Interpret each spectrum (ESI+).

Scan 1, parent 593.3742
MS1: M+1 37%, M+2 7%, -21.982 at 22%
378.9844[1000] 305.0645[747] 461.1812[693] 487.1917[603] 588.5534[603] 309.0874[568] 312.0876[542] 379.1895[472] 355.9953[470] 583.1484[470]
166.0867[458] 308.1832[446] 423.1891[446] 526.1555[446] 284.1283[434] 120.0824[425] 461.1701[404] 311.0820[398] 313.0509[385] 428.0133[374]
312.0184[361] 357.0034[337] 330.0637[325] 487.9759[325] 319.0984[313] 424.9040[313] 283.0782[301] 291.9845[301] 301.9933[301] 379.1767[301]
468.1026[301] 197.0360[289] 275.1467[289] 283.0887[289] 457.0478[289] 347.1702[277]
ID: Best ion formula, uncertain: C30H54N2NaO8+. Another ion of the same compound would help confirm this. Some main peaks are unassigned, so the spectrum may be mixed. Eluted at 302 s. Energy setting: 15.

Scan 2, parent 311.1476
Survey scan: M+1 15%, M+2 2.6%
107.0854[1000][C8H11+] 130.0646[939] 105.0713[703][C8H9+] 236.1406[566] 131.0862[447][C10H11+] 275.1254[357] 229.1203[327] 119.0852[306][C9H11+] 209.8737[291] 171.0373[263]
149.0588[260][C9H9O2+] 121.1011[251][C9H13+] 173.0961[245][C12H13O+] 135.1176[222][C10H15+] 143.0883[220] 121.0649[211][C8H9O+] 201.1275[204][C14H17O+] 145.1030[204] 247.1359[197] 130.0797[196]
123.0445[195][C7H7O2+] 154.0773[193] 293.1341[180] 117.0694[174][C9H9+] 211.1119[174][C15H15O+] 156.0254[171] 157.0994[171] 177.1270[170][C12H17O+] 247.1279[158] 132.0604[156]
169.1022[156][C13H13+] 237.0738[153] 248.9215[153] 147.1165[147][C11H15+] 156.0957[147] 170.1106[147]
ID: Best ion formula, uncertain: C16H23O6+. Confidence 0.60. Eluted at 260 s. Energy setting: 15.

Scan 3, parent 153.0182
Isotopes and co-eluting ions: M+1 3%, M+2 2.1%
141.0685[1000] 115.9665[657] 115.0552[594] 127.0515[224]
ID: Best ion formula, uncertain: C7H5O4+. May be an in-source fragment. Some main peaks are unassigned, so the spectrum may be mixed. Eluted at 236 s. Energy setting: 15.

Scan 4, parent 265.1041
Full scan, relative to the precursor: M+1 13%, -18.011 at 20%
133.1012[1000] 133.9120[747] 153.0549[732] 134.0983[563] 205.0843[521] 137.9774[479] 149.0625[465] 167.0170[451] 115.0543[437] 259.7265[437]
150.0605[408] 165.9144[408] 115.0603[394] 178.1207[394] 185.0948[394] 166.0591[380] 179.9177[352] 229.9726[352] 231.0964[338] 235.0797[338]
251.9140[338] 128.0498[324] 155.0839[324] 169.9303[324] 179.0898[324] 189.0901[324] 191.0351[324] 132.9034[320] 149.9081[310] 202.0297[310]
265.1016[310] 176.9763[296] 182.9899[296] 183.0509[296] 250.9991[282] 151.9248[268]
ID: Losses from the precursor: C2H4O2 to 205.0843. Fragments with one fitting formula: 133.1012 C10H13+, 128.0498 C9H6N+, 115.0543 C9H7+. No confident formula. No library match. Eluted at 236 s. Energy setting: 15.

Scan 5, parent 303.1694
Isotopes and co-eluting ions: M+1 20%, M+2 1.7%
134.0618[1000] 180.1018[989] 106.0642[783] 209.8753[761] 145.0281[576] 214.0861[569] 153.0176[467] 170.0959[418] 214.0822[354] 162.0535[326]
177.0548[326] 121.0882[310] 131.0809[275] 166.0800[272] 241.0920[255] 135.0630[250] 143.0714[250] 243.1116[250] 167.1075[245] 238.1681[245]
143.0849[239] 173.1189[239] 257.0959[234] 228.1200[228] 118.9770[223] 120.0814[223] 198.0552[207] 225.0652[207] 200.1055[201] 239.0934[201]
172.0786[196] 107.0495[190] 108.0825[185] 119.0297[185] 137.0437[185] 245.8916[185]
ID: Best ion formula, uncertain: C17H23N2O3+. A better scan would help confirm this. Eluted at 244 s. Energy setting: 15.

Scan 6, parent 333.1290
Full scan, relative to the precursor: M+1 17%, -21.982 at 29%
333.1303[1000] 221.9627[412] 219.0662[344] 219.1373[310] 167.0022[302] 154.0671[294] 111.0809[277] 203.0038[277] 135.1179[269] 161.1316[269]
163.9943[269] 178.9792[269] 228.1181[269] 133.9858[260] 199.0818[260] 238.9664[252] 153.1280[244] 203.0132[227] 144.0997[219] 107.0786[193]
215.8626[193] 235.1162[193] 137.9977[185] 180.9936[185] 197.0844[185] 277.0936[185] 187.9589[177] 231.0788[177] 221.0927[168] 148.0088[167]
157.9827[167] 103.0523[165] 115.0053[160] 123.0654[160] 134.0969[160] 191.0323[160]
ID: Best ion formula, uncertain: C16H22NaO6+. May be an in-source fragment. Some main peaks are unassigned, so the spectrum may be mixed. Eluted at 247 s. Energy setting: 15.

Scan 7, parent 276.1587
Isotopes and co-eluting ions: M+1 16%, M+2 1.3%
138.0920[1000][C8H12NO+] 123.0447[896][C7H7O2+] 276.1578[476][C16H22NO3+ precursor] 163.0715[207] 150.9160[176] 201.0458[166] 149.9072[164] 151.9240[153] 126.0313[141] 112.0759[137][C6H10NO+]
149.0602[124][C9H9O2+] 124.0460[119] 139.0972[109] 132.9040[107] 233.1791[104] 110.9751[97] 150.9107[89] 104.0576[81] 133.9136[77] 133.9812[77]
149.9032[73] 246.0989[68] 121.0635[66][C8H9O+] 150.0739[66] 130.9082[60] 151.9364[60] 164.1134[60] 174.9469[60] 193.1032[60] 223.2720[60]
145.0615[58] 146.0768[58] 166.9999[57] 174.9001[57] 178.0045[57] 186.0210[57]
ID: C16H22NO3+; most likely C16H21NO3 as [M+H]+. No structure assigned. Confidence 0.78. Eluted at 291 s. Energy setting: 15.

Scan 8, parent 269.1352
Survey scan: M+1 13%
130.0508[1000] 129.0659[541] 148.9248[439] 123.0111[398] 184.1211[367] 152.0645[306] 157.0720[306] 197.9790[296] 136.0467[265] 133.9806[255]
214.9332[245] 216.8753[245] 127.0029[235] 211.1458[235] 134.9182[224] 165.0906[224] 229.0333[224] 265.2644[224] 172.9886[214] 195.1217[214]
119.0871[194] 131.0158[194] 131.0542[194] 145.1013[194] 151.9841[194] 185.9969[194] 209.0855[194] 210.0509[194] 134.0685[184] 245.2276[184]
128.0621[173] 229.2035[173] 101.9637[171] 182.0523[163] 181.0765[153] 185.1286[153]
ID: Fragments with one fitting formula: 145.1013 C11H13+. No confident formula. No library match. Eluted at 272 s. Energy setting: 15.

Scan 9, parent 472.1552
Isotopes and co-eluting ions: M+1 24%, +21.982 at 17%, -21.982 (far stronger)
296.1227[1000] 297.1273[342] 472.1537[209][C22H27NNaO9+ precursor] 173.1308[140] 225.1599[133] 279.2086[113] 463.1140[109] 253.1941[92] 230.1329[91] 298.1144[87][C10H20NO9+]
148.9347[85] 293.3061[83] 269.0245[80] 109.1006[78][C8H13+] 295.1881[78] 131.0030[76] 263.8529[76] 355.9950[76] 159.8921[74] 233.0863[74]
137.0315[72] 199.8770[72] 300.9119[72] 357.9020[72] 236.9352[67] 288.1178[65] 393.2509[65] 237.1446[63][C12H22NaO3+] 313.0599[63] 391.0045[61]
298.1454[59][C18H20NO3+] 355.1667[59] 253.1897[57] 296.1502[54][C15H22NO5+] 383.0848[54] 210.1415[52]
ID: C22H27NNaO9+; most likely C22H27NO9 as [M+Na]+. No structure assigned. Another ion of the same compound would help confirm this. Confidence 0.72. Eluted at 303 s. Energy setting: 15.

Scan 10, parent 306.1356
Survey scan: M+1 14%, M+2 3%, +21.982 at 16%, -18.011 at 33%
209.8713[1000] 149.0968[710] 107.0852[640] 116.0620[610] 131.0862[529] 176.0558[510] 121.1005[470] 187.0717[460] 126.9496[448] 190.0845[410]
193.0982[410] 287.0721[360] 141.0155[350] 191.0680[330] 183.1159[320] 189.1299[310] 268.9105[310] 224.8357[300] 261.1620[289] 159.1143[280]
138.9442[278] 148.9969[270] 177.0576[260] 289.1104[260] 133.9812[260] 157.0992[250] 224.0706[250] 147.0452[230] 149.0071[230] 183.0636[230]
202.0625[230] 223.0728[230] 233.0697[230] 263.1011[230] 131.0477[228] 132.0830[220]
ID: Losses from the precursor: NH3 to 289.1104. Fragments with one fitting formula: 131.0862 C10H11+. No confident formula. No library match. Eluted at 256 s. Energy setting: 15.

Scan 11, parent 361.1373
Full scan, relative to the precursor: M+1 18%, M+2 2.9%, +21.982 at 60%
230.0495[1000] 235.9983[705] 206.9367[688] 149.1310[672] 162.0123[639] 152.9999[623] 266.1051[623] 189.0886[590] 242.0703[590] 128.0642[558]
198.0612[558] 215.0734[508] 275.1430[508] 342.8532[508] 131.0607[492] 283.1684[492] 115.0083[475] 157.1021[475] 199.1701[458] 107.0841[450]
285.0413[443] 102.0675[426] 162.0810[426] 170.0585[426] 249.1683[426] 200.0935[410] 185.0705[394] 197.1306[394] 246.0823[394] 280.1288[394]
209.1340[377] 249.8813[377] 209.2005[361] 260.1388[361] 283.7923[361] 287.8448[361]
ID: Best ion formula, uncertain: C18H21N2O6+. A better scan would help confirm this. Eluted at 241 s. Energy setting: 15.

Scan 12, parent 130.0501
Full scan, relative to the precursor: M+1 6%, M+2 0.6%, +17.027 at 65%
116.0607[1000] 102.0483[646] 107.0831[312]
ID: Best ion formula, uncertain: C5H8NO3+. Some main peaks are unassigned, so the spectrum may be mixed. Eluted at 257 s. Energy setting: 15.

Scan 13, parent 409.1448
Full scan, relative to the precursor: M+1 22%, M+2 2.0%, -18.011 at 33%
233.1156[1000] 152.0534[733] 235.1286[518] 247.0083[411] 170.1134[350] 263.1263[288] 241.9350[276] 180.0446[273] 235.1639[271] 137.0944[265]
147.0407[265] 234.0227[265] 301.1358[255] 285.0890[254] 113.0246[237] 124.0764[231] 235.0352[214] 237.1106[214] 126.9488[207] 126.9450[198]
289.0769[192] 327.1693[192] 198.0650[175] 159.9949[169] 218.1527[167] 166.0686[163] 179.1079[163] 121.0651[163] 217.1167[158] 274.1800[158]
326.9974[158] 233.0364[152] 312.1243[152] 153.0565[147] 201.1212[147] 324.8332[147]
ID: Losses from the precursor: C6H8O6 to 233.1156. Fragments with one fitting formula: 113.0246 C5H5O3+. No confident formula. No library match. Eluted at 237 s. Energy setting: 15.

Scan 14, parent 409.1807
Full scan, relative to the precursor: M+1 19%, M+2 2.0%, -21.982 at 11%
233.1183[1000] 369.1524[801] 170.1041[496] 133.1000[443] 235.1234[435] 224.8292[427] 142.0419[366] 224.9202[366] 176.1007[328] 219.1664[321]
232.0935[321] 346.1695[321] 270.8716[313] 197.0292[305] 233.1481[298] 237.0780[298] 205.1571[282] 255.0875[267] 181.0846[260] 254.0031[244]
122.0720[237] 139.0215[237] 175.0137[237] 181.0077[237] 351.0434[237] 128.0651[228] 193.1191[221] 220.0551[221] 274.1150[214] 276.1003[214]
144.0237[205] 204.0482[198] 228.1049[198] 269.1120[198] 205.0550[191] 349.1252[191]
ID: The ion is C19H30NaO8+. A better scan would help confirm this. Eluted at 270 s. Energy setting: 15.

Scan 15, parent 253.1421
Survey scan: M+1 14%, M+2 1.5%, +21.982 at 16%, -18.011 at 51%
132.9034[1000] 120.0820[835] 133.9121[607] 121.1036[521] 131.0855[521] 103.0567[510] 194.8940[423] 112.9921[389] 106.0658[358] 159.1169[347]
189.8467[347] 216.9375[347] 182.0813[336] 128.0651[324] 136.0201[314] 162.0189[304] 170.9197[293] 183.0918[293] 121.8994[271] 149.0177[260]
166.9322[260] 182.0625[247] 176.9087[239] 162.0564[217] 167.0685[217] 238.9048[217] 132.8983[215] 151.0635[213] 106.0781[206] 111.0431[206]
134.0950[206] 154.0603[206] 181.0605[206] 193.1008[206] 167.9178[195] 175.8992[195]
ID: Fragments with one fitting formula: 159.1169 C12H15+, 131.0855 C10H11+, 120.0820 C8H10N+, 106.0658 C7H8N+. No confident formula. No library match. Eluted at 285 s. Energy setting: 15.

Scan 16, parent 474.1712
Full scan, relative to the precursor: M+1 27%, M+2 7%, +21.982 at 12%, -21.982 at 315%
298.1414[1000][C16H21NNaO3+] 299.1417[176] 474.1686[114][C22H29NNaO9+ precursor] 163.0778[44] 369.2503[37] 128.9456[37] 353.0910[35] 298.1629[32] 148.0771[28] 341.0360[26]
454.5577[25] 239.0611[24] 250.0327[24] 261.1208[23] 433.0471[23] 160.9908[23] 435.0639[22] 161.0967[22] 187.1168[22] 235.0526[22]
435.1301[22] 297.1631[21] 237.0263[19] 253.1346[19] 203.1043[18] 300.1477[18] 437.1230[18] 117.0730[18] 315.0579[18] 203.0361[17]
126.9701[17] 202.0066[17] 208.0167[17] 232.9880[17] 270.0197[17] 317.1036[16]
ID: C22H29NNaO9+; most likely C22H29NO9 as [M+Na]+. No structure assigned. Class: Organooxygen compounds. Another ion of the same compound would help confirm this. Confidence 0.80. Eluted at 292 s. Energy setting: 15.

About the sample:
Mass spectrometer: Waters SYNAPT G2-S
